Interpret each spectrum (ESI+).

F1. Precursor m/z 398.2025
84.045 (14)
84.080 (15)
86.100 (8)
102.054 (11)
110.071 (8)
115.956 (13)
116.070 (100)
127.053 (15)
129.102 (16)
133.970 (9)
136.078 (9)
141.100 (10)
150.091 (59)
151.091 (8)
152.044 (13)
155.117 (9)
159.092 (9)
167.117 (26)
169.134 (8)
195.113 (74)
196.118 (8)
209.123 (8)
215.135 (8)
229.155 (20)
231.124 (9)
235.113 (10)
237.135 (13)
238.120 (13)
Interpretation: By mass alone: 116.070 C5H10NO2+, 102.054 C4H8NO2+, 84.080 C5H10N+, 84.045 C4H6NO+. Commonly read as 84.080 (lysine or pipecolate immonium), though other structures fit. Formula: undetermined. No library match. It comes off at 124 s.

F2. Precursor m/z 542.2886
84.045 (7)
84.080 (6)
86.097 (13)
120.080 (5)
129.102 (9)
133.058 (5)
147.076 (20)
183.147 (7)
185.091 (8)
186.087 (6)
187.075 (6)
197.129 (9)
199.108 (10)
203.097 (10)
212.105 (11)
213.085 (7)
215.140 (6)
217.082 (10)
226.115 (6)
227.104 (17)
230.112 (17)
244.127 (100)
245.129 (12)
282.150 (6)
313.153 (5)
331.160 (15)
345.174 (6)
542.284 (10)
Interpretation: Likely formula C23H39N7O8 ([M+H]+, ion C23H40N7O8+). Likely class: Polypeptides. This scan alone may not settle the call. It comes off at 133 s.
Peaks:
  m/z 313.153 C13H21N4O5+
  m/z 226.115 C5H16N5O5+
  m/z 215.140 C10H19N2O3+
  m/z 199.108 C9H15N2O3+
  m/z 197.129 C10H17N2O2+
  m/z 186.087 C7H12N3O3+
  m/z 185.091 C8H13N2O3+
  m/z 147.076 C5H11N2O3+
  m/z 129.102 C6H13N2O+
  m/z 120.080 C8H10N+
  m/z 86.097 C5H12N+
  m/z 84.080 C5H10N+
  m/z 84.045 C4H6NO+

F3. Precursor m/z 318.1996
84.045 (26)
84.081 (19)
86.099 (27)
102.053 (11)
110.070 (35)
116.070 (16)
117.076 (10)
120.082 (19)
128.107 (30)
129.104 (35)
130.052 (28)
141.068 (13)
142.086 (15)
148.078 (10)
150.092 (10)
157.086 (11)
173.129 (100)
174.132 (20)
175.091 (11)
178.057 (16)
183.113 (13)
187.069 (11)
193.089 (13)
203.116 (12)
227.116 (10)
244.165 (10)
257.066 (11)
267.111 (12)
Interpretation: Likely formula C14H27N3O5 ([M+H]+, ion C14H28N3O5+). This scan alone may not settle the call. It comes off at 134 s.
Peaks:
  m/z 244.165 C11H22N3O3+ (C3H6O2 lost)
  m/z 183.113 C9H15N2O2+
  m/z 173.129 C8H17N2O2+
  m/z 157.086 C8H13O3+
  m/z 150.092 C9H12NO+
  m/z 142.086 C7H12NO2+
  m/z 141.068 C6H9N2O2+
  m/z 130.052 C5H8NO3+
  m/z 129.104 C6H13N2O+
  m/z 128.107 C7H14NO+
  m/z 120.082 C8H10N+
  m/z 116.070 C5H10NO2+
  m/z 110.070 C5H8N3+
  m/z 102.053 C4H8NO2+
  m/z 84.081 C5H10N+
  m/z 84.045 C4H6NO+

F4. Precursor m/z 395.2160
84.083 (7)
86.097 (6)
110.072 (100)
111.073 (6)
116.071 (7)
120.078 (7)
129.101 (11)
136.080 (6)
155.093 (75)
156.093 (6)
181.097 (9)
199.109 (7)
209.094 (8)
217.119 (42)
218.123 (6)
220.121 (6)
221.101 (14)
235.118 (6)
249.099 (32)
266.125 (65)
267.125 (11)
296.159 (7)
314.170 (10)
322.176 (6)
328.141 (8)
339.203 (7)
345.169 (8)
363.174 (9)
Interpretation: By mass alone: 116.071 C5H10NO2+, 86.097 C5H12N+. Formula: undetermined. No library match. It comes off at 150 s.

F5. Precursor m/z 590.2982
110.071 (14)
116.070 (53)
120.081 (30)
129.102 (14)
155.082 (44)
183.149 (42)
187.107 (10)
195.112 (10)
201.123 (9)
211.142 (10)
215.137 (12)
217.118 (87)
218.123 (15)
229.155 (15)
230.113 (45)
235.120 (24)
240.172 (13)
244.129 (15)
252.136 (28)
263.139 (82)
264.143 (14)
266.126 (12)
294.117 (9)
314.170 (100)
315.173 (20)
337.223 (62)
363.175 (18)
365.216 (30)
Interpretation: By mass alone: 116.070 C5H10NO2+. Formula: undetermined. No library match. It comes off at 165 s.

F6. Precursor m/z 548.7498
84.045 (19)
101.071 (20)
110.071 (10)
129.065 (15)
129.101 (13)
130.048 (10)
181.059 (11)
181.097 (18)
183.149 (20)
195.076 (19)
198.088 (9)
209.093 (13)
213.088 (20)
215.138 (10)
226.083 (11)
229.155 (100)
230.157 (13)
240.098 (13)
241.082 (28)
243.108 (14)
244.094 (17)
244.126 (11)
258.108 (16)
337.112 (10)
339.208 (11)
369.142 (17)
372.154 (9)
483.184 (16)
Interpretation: By mass alone: 101.071 C4H9N2O+, 84.045 C4H6NO+. Commonly read as 84.045 (glutamate or glutamine fragment), though other structures fit. Formula: undetermined. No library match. It comes off at 172 s.

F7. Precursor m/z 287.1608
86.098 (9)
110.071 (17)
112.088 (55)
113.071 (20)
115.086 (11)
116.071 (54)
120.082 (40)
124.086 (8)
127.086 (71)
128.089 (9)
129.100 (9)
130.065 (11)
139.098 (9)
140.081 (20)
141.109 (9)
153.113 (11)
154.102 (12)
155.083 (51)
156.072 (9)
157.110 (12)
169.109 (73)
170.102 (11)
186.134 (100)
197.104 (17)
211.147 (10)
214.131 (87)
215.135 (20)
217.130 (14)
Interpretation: By mass alone: 116.071 C5H10NO2+, 115.086 C5H11N2O+. Tentative formulas, best first: C13H23N2O5+ (score 0.24, explains 83%). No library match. It comes off at 180 s.

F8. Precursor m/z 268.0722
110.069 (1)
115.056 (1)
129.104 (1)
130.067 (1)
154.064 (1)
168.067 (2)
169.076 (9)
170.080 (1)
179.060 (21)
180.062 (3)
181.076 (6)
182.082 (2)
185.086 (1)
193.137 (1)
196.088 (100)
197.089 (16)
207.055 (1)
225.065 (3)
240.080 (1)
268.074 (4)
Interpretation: Ion formula probably C14H10N3O3+. It comes off at 204 s.
Peaks:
  m/z 268.074 C14H10N3O3+ (precursor)
  m/z 196.088 C12H10N3+ (C2O3 lost)
  m/z 181.076 C12H9N2+ (C2HNO3 lost)
  m/z 179.060 C12H7N2+ (C2H3NO3 lost)
  m/z 169.076 C11H9N2+ (C3HNO3 lost)

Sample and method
Source given for the study: environmental samples
Instrument: maXis
Preparation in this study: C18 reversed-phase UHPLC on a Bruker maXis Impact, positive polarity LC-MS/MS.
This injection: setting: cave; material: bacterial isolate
Title: Cave Bacteria Metabolic Profiling
Repository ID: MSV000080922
